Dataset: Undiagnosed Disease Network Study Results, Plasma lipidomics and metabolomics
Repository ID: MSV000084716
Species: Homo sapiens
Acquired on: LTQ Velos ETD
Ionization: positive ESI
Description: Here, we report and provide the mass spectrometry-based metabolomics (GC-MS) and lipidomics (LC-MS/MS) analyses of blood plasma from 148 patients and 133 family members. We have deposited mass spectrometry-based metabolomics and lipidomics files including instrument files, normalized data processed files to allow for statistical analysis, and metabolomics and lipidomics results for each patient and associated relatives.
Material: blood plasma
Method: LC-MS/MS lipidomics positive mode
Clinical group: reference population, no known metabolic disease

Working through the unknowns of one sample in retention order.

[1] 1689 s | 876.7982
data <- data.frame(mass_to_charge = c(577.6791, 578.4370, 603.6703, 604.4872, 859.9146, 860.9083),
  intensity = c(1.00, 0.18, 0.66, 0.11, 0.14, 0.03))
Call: The ion is C55H106NO6+. A better scan would help confirm this. Much of the strong signal is not assigned to this ion.

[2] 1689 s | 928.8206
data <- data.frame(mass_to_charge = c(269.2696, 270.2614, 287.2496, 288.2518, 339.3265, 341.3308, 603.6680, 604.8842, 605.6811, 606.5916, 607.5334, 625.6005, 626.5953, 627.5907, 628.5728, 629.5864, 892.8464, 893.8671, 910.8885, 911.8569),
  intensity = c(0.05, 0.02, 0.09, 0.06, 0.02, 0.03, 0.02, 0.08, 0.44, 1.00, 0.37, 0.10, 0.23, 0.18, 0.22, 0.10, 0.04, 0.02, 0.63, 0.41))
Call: Ion formula probably C59H108NO6+. What was isolated is the M+2 isotope of that ion. Confidence 0.83.

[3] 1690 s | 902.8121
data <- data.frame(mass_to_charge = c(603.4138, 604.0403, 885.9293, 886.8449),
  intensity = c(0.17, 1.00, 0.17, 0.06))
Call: The ion is C57H108NO6+. Much of the strong signal is not assigned to this ion.

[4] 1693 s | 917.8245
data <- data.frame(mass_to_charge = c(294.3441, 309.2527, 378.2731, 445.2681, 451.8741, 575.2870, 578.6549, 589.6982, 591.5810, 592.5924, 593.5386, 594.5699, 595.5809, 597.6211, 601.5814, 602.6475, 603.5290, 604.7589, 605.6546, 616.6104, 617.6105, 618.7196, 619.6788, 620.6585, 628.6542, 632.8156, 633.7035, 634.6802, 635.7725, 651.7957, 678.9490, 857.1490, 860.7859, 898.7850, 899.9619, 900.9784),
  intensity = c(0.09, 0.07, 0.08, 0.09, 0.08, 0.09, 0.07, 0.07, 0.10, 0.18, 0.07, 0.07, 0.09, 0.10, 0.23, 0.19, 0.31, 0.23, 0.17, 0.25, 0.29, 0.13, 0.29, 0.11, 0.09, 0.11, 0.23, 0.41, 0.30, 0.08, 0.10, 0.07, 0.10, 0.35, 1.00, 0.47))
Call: Ion formula probably C57H109N2O6+. This ion alone may not settle the call.

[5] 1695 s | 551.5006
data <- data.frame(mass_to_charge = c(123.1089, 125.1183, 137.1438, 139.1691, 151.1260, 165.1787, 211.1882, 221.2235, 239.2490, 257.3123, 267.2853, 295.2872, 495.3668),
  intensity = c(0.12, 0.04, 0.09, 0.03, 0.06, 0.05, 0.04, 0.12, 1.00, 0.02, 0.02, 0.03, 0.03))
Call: Ion formula probably C35H67O4+. A better scan would help confirm this.

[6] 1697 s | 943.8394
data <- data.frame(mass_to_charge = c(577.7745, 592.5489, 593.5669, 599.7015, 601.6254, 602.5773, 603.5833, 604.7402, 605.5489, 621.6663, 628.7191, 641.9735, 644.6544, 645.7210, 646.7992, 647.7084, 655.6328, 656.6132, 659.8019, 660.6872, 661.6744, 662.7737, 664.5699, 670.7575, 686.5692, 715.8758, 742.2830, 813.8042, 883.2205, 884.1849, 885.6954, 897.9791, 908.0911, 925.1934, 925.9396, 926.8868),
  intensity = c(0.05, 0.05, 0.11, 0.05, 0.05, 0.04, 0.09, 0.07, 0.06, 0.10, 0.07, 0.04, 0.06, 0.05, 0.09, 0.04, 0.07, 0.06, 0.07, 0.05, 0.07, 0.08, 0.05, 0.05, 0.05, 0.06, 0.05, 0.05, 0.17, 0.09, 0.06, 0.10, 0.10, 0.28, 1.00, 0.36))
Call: Ion formula probably C59H111N2O6+. This ion alone may not settle the call.

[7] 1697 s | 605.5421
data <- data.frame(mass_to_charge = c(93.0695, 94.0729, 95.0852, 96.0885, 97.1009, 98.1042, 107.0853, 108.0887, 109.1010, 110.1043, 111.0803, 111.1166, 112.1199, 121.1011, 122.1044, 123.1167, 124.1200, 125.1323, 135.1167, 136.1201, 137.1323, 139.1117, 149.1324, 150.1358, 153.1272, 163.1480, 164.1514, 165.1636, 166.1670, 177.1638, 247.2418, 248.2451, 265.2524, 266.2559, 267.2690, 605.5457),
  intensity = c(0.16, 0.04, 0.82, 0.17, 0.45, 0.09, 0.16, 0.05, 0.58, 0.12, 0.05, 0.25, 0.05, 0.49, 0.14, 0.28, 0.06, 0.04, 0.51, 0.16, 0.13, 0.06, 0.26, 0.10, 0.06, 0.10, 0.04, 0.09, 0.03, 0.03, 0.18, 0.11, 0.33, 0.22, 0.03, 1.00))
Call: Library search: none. No confident formula. Fragments with one fitting formula: 165.1636 C12H21+, 163.1480 C12H19+, 153.1272 C10H17O+, 149.1324 C11H17+, 139.1117 C9H15O+, 137.1323 C10H17+, 135.1167 C10H15+, 125.1323 C9H17+, 123.1167 C9H15+, 121.1011 C9H13+, 111.1166 C8H15+, 111.0803 C7H11O+, 109.1010 C8H13+, 107.0853 C8H11+, 97.1009 C7H13+, 95.0852 C7H11+, 93.0695 C7H9+.

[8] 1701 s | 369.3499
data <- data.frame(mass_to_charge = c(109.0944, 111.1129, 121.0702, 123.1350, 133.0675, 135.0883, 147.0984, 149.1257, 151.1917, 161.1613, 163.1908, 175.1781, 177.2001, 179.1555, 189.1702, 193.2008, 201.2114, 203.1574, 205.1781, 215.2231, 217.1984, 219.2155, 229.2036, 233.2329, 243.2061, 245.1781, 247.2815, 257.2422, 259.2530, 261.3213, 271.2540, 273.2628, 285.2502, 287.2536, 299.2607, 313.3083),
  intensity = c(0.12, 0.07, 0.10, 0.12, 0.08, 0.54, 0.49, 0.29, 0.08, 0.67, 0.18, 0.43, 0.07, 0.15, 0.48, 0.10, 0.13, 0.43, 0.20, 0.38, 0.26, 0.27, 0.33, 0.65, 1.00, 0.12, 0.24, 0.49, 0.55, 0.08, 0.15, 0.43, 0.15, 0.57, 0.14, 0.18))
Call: Ion formula probably C27H45+. A better scan would help confirm this. Much of the strong signal is not assigned to this ion.

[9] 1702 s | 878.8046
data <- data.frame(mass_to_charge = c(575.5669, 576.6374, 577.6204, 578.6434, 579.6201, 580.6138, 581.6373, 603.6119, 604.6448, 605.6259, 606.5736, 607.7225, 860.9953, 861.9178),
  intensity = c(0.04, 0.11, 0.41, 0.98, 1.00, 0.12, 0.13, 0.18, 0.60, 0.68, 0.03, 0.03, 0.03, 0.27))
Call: Ion formula probably C55H106NO6+. What was isolated is the M+2 isotope of that ion.

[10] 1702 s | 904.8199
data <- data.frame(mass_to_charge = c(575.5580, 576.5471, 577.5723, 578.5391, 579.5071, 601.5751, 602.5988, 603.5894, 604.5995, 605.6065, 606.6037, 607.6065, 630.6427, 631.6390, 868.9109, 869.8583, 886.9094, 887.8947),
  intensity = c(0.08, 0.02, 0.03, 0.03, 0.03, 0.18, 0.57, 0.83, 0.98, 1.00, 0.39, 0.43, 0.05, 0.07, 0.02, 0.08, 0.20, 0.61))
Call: Ion formula probably C57H108NO6+. What was isolated is the M+2 isotope of that ion. Confidence 0.69.

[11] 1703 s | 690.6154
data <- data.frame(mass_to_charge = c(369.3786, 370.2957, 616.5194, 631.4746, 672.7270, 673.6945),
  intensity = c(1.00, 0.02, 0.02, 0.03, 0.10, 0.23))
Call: Ion formula probably C47H80NO2+. A better scan would help confirm this. Much of the strong signal is not assigned to this ion.

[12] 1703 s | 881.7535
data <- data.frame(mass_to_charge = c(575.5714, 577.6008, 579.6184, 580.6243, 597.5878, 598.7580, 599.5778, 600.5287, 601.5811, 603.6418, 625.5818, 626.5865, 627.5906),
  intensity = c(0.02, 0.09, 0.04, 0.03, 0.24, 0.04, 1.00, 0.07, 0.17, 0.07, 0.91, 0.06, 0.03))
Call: The ion is C55H102NaO6+. A better scan would help confirm this.

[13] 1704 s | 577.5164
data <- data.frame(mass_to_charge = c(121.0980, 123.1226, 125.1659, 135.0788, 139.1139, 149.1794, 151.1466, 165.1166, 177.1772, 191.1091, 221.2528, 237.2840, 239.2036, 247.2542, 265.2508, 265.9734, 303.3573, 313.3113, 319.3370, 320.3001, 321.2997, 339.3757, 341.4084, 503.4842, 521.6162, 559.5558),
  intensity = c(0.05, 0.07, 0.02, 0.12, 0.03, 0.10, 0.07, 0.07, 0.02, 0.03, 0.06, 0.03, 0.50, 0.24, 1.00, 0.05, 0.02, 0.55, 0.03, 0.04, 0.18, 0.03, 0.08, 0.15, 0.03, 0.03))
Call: Ion formula probably C37H69O4+.

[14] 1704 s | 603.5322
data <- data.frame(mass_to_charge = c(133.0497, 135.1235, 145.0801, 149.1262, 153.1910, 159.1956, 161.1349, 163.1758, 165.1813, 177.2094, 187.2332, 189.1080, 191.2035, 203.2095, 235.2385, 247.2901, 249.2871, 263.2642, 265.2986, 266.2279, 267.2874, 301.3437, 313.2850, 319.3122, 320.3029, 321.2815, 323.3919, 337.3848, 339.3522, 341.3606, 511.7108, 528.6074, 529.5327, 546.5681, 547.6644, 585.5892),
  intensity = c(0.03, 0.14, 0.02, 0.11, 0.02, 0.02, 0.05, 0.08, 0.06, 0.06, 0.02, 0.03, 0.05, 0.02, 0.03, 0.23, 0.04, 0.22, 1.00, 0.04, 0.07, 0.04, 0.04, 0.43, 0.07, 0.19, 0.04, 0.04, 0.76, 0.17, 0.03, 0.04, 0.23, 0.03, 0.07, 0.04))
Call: Ion formula probably C39H71O4+.

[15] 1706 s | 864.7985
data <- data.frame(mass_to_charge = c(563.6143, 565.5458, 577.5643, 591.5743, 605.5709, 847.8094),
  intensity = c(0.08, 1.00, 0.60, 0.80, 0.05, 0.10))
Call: The ion is C54H106NO6+. A better scan would help confirm this.

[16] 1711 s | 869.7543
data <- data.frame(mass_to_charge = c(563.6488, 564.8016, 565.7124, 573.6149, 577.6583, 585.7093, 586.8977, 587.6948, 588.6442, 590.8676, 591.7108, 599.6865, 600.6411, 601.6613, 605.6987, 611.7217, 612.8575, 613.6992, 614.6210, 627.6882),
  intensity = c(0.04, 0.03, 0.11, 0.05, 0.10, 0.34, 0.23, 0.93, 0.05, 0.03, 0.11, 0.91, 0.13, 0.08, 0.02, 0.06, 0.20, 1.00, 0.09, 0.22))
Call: The ion is C54H102NaO6+. A better scan would help confirm this.
